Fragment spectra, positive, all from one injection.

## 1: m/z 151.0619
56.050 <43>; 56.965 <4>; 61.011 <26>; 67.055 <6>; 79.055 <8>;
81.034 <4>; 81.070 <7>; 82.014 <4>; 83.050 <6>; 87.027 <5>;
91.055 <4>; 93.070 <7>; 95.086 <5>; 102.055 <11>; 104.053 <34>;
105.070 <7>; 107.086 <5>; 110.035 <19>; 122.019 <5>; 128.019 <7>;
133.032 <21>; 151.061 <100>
Composition C6H7N4O+; not identified further. Retention time: 1.2 min.

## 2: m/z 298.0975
55.055 <24> (C4H7+); 57.071 <25> (C4H9+); 67.055 <18> (C5H7+); 69.070 <34> (C5H9+); 70.066 <21> (C4H8N+);
71.086 <11> (C5H11+); 79.055 <9> (C6H7+); 81.070 <22> (C6H9+); 83.086 <22> (C6H11+); 84.081 <15> (C5H10N+);
93.070 <13> (C7H9+); 95.086 <20> (C7H11+); 97.065 <8> (C6H9O+); 97.102 <15> (C7H13+); 107.086 <11> (C8H11+);
109.101 <11> (C8H13+); 121.101 <14>; 135.117 <13>; 136.062 <100> (C5H6N5+ protonated adenine); 149.132 <8>;
247.242 <17>; 265.252 <14>
Likely 5'-methylthioadenosine, CSCC1OC(n2cnc3c(N)ncnc32)C(O)C1O (C11H15N5O3S, [M+H]+). Class: 5'-deoxyribonucleosides. (p = 0.80). Retention time: 1.2 min.
Possible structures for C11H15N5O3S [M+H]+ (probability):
5'-methylthioadenosine, CSCC1OC(n2cnc3c(N)ncnc32)C(O)C1O, p=0.80
none of these, p=0.20

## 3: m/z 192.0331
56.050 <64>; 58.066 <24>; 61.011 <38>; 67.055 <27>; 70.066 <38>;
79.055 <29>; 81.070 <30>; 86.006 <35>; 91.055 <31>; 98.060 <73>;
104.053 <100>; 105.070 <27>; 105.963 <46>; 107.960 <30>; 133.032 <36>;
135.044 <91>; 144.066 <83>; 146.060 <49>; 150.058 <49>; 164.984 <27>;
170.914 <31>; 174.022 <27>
Best ion formula, uncertain: C6H10NO4S+. This spectrum alone may not be enough to confirm it. Retention time: 1.2 min.

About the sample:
Organism or sample type: Mus musculus
MS platform: Q Exactive Plus
Sample metadata: treatment: carnitine; intestine segment position: B; health: acute Chagas disease (T. cruzi infected); material: large intestine tissue; time: 10 days of treatment
Project: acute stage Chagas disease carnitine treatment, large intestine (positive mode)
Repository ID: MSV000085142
